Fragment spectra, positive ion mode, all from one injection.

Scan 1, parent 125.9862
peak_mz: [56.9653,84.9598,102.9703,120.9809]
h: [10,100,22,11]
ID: Reads as calcium adduct ion (CaC3H4NO2+). Elutes at 9.7 min.

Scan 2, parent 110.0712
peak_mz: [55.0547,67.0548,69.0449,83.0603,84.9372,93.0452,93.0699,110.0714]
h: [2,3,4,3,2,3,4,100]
ion: ["C4H7+ (loss of CHN3)",null,"C3H5N2+ (loss of C2H3N)","C4H7N2+ (loss of HCN)",null,"C5H5N2+ (loss of NH3)",null,"C5H8N3+ (precursor)"]
ID: Ion formula C5H8N3+; adduct and structure open. Elutes at 5.4 min.

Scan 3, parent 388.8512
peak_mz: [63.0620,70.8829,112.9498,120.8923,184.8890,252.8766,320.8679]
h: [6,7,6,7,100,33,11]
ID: Likely inorganic or metal-containing ion. Elutes at 13.9 min.

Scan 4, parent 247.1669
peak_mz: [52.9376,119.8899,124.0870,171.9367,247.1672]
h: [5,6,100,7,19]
ion: [null,null,"C6H10N3+ (loss of C6H9N3)",null,"C12H19N6+ (precursor)"]
ID: Best ion formula, uncertain: C12H19N6+. Another ion of the same compound would help confirm this. Elutes at 2.4 min.

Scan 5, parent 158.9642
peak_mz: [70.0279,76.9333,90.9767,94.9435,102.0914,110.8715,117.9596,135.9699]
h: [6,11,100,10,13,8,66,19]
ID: Likely inorganic or metal-containing ion. Elutes at 10.5 min.

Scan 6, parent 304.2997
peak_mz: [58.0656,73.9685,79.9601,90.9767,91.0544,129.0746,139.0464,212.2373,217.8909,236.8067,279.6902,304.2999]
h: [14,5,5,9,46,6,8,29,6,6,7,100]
ion: ["C3H8N+",null,null,null,"C7H7+",null,null,"C14H30N+ (loss of C7H8)",null,null,null,"C21H38N+ (precursor)"]
ID: Tentatively Benzododecinium, CCCCCCCCCCCC[N+](C)(C)Cc1ccccc1 or a related isomer (C21H38N, [M]+). This spectrum alone may not be enough to confirm it. Elutes at 10.6 min.
Structure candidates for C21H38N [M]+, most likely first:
  Benzododecinium, CCCCCCCCCCCC[N+](C)(C)Cc1ccccc1: 60%
  something else: 40%

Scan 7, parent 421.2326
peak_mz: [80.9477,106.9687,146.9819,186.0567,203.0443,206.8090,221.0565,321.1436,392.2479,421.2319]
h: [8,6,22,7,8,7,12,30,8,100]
ion: [null,null,"C2H5NaO4P+",null,"C6H13NaO4P+",null,null,"C12H27NaO6P+ (loss of C6H12O)",null,"C18H39NaO7P+ (precursor)"]
ID: Likely Tri(butoxyethyl)phosphate, CCCCOCCOP(=O)(OCCOCCCC)OCCOCCCC (C18H39O7P, [M+Na]+). Likely class: Organic phosphoric acids and derivatives. Elutes at 10.6 min.
Structure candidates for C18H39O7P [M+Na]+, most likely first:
  Tri(butoxyethyl)phosphate, CCCCOCCOP(=O)(OCCOCCCC)OCCOCCCC: 70%
  tris[2-(2-methylpropoxy)ethyl] phosphate, CC(C)COCCOP(=O)(OCCOCC(C)C)OCCOCC(C)C: 10%
  tris[2-[(2-methylpropan-2-yl)oxy]ethyl] phosphate, CC(C)(C)OCCOP(=O)(OCCOC(C)(C)C)OCCOC(C)(C)C: 3%
  something else: 17%

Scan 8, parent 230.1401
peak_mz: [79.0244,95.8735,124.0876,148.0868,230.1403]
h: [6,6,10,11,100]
ion: [null,null,"C6H10N3+ (loss of C6H6N2)","C8H10N3+ (loss of C4H6N2)","C12H16N5+ (precursor)"]
ID: Best ion formula, uncertain: C12H16N5+. Elutes at 10.5 min.

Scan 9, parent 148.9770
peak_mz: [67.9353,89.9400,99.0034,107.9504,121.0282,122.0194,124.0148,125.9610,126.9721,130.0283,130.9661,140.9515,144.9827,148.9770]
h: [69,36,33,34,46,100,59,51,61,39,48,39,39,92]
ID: Likely inorganic or metal-containing ion. Elutes at 6.6 min.

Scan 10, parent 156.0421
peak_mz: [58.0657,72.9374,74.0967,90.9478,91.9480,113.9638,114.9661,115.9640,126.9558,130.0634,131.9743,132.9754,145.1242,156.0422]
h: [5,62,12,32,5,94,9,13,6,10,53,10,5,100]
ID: Not annotated. Elutes at 14.9 min.

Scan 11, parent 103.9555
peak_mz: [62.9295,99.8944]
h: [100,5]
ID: Likely inorganic or metal-containing ion. Elutes at 10.7 min.

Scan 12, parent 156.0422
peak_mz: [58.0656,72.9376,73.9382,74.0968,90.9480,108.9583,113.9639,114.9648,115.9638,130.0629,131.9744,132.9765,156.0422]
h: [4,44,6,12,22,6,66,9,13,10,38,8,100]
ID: Not annotated. Elutes at 15.4 min.

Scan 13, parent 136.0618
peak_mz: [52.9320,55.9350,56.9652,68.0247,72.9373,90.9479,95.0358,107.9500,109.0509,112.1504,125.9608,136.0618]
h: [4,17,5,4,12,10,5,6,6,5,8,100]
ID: Likely inorganic or metal-containing ion. Elutes at 15.0 min.

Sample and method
Mass spectrometer: Q Exactive
Run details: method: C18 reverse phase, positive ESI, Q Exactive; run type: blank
Study: SD Zoo - Rhino fecal samples 2019
